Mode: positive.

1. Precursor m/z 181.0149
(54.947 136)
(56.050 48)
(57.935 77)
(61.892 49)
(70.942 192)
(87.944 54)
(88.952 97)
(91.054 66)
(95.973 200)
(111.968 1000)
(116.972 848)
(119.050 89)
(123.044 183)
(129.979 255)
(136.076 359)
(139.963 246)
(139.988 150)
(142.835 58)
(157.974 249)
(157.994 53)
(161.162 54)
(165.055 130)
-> Likely inorganic or metal-containing ion. (p = 0.80). Retention 1.1 min.

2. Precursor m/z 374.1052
(70.065 44) C4H8N+
(82.889 32)
(84.081 202) C5H10N+
(86.096 307) C5H12N+
(129.102 55)
(130.086 58) C6H12NO2+
(143.118 36)
(147.076 32)
(185.042 65) C6H10NaO5+
(198.846 34)
(253.067 79) C10H14NaO6+
(268.079 50) C10H15NNaO6+
(294.094 48) C12H17NNaO6+ (CH4O4 lost)
(314.086 44) C11H17NNaO8+ (C2H4O2 lost)
(338.084 78)
(356.095 1000) C13H19NNaO9+ (H2O lost)
(374.105 734) C13H21NNaO10+ (precursor)
-> Ion C13H21NNaO10+, likely [M+Na]+ of C13H21NO10; structure open. Likely class: Organooxygen compounds. (p = 0.88). Retention 1.1 min.
Chance of each structure for C13H21NO10 [M+Na]+: N-Acetyl-9-O-acetylneuraminic acid, CC(=O)NC1C(O)CC(O)(C(=O)O)OC1C(O)C(O)COC(C)=O: 0.27 | CC(=O)NC1C(C(O)C(O)CO)OC(O)(C(=O)O)CC1(O)C(C)=O: 0.12 | CC(=O)NC1C(O)CC(O)(C(=O)O)OC1C(O)C(O)C(O)C(C)=O: 0.09 | CC(=O)NC1C(O)CC(O)(C(=O)O)OC1C(O)C(CO)OC(C)=O: 0.07 | CC(=O)N(C(C)=O)C1C(O)CC(O)(C(=O)O)OC1C(O)C(O)CO: 0.06 | other: 0.39

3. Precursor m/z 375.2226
(69.070 84) C5H9+
(70.065 92) C4H8N+
(72.081 74) C4H10N+
(84.081 818) C5H10N+
(86.096 752) C5H12N+
(88.039 105) C3H6NO2+
(96.081 53) C6H10N+
(98.023 40) C4H4NO2+
(129.102 358) C6H13N2O+
(130.086 493) C6H12NO2+
(133.061 34) C4H9N2O3+
(141.102 119) C7H13N2O+
(147.113 618) C6H15N2O2+
(156.102 186) C8H14NO2+
(173.128 49) C8H17N2O2+
(175.119 33) C6H15N4O2+
(183.113 35) C9H15N2O2+
(201.123 548) C9H17N2O3+
(260.197 343) C12H26N3O3+
(357.099 62)
(358.197 49) C16H28N3O6+ (NH3 lost)
(375.224 1000) C16H31N4O6+ (precursor)
-> Ion C16H31N4O6+, likely [M+H]+ of C16H30N4O6; structure open. (p = 0.89). Retention 1.1 min.
Chance of each structure for C16H30N4O6 [M+H]+: aspartylleucyllysine, CC(C)CC(NC(=O)C(N)CC(=O)O)C(=O)NC(CCCCN)C(=O)O: 0.27 | aspartylisoleucyllysine, CCC(C)C(NC(=O)C(N)CC(=O)O)C(=O)NC(CCCCN)C(=O)O: 0.06 | leucylaspartyllysine, CC(C)CC(N)C(=O)NC(CC(=O)O)C(=O)NC(CCCCN)C(=O)O: 0.04 | other: 0.63

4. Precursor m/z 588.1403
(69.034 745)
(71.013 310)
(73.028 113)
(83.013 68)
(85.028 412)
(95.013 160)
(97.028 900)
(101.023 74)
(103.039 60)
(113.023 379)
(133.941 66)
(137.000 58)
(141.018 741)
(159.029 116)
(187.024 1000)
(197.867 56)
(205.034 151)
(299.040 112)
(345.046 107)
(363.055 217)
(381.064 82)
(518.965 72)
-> Low-mass fragments fit 113.023 C5H5O3+, 103.039 C4H7O3+, 101.023 C4H5O3+, 95.013 C5H3O2+, 85.028 C4H5O2+, 83.013 C4H3O2+, 73.028 C3H5O2+, 71.013 C3H3O2+. Ranked ion formulas (unconfirmed): C27H26NO14+ 0.14. Retention 1.3 min.

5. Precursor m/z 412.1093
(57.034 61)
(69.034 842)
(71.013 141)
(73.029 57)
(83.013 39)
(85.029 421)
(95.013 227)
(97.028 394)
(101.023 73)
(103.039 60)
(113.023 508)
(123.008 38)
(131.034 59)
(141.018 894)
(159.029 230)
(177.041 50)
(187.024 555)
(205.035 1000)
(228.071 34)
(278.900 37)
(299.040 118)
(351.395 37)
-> Low-mass fragments fit 113.023 C5H5O3+, 103.039 C4H7O3+, 101.023 C4H5O3+, 95.013 C5H3O2+, 85.029 C4H5O2+, 73.029 C3H5O2+, 71.013 C3H3O2+, 57.034 C3H5O+. Ranked ion formulas (unconfirmed): C14H22NO13+ 0.42. Retention 1.4 min.

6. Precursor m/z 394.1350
(60.045 212) C2H6NO+
(81.033 143) C5H5O+
(84.045 123) C4H6NO+
(85.028 108) C4H5O2+
(106.065 154) C7H8N+
(122.060 239) C7H8NO+
(132.045 157) C8H6NO+
(134.060 128) C8H8NO+
(136.039 124) C7H6NO2+
(150.055 278) C8H8NO2+
(151.039 564) C8H7O3+
(152.071 96) C8H10NO2+
(160.039 111) C9H6NO2+
(178.051 421) C9H8NO3+
(179.034 1000) C9H7O4+
(196.060 379) C9H10NO4+
(220.061 98)
(238.071 295)
(298.093 105) C13H16NO7+ (C2H8O4 lost)
(316.103 162) C13H18NO8+ (C2H6O3 lost)
(358.114 541) C15H20NO9+ (2 H2O lost)
(376.123 636) C15H22NO10+ (H2O lost)
-> Tentatively CC(=O)NC1C(O)CC(O)(C(=O)O)OC1C(OC(C)=O)C(O)COC(C)=O or a related isomer (C15H23NO11, [M+H]+). (p = 0.51). Retention 1.5 min.
Chance of each structure for C15H23NO11 [M+H]+: CC(=O)NC1C(O)CC(O)(C(=O)O)OC1C(OC(C)=O)C(O)COC(C)=O: 0.34 | CC(=O)NC1C(O)CC(O)(C(=O)O)OC1C(O)C(COC(C)=O)OC(C)=O: 0.14 | CC(=O)NC(C(O)CC(=O)C(=O)O)C(O)C(OC(C)=O)C(O)COC(C)=O: 0.06 | CC(=O)NC(C(O)CC(=O)C(=O)O)C(O)C(O)C(COC(C)=O)OC(C)=O: 0.04 | other: 0.42

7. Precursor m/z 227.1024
(58.018 35)
(73.069 43)
(83.085 42) C6H11+
(93.069 62) C7H9+
(95.085 89) C7H11+
(122.060 176) C7H8NO+
(123.080 42) C8H11O+
(136.075 180) C8H10NO+ (C2H5NO3 lost)
(138.091 129) C8H12NO+ (C2H3NO3 lost)
(150.055 143) C8H8NO2+ (C2H7NO2 lost)
(164.070 390) C9H10NO2+ (CH5NO2 lost)
(166.086 206) C9H12NO2+ (CH3NO2 lost)
(181.097 170) C9H13N2O2+ (CH2O2 lost)
(192.066 324) C10H10NO3+ (H2O + NH3 lost)
(203.938 46)
(209.092 1000) C10H13N2O3+ (H2O lost)
(227.103 130) C10H15N2O4+ (precursor)
-> Tentatively Proxibarbal, C=CCC1(CC(C)O)C(=O)NC(=O)NC1=O or a related isomer (C10H14N2O4, [M+H]+). (p = 0.62). Retention 2.5 min.
Chance of each structure for C10H14N2O4 [M+H]+: Proxibarbal, C=CCC1(CC(C)O)C(=O)NC(=O)NC1=O: 0.49 | CC1(C2(CCC(=O)O)NC(=O)NC2=O)CC1: 0.18 | 6-isocyanato-4-(2-isocyanatoethyl)hexanoic acid, O=C=NCCC(CCN=C=O)CCC(=O)O: 0.08 | 2-(2,4-dioxo-1,3-diazaspiro[4.5]decan-6-yl)acetic acid, O=C(O)CC1CCCCC12NC(=O)NC2=O: 0.05 | other: 0.20

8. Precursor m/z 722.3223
(60.045 149) C2H6NO+
(74.060 142) C3H8NO+
(84.045 283) C4H6NO+
(86.097 1000) C5H12N+
(99.055 75) C4H7N2O+
(102.055 266) C4H8NO2+
(116.071 101) C5H10NO2+
(117.066 59) C4H9N2O2+
(125.071 60) C6H9N2O+
(126.054 71) C6H8NO2+
(127.051 79) C5H7N2O2+
(130.050 102) C5H8NO3+
(145.061 68) C5H9N2O3+
(148.060 136) C5H10NO4+
(171.077 95) C7H11N2O3+
(171.113 161) C8H15N2O2+
(181.061 67) C8H9N2O3+
(189.088 97)
(199.071 124)
(217.083 127)
(387.191 83)
(722.321 406) C28H48N7O15+ (precursor)
-> Ion C28H48N7O15+, likely [M+H]+ of C28H47N7O15; structure open. (p = 0.76). Retention 2.8 min.

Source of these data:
Organism: Mus musculus
Mass spectrometer: Q Exactive
Study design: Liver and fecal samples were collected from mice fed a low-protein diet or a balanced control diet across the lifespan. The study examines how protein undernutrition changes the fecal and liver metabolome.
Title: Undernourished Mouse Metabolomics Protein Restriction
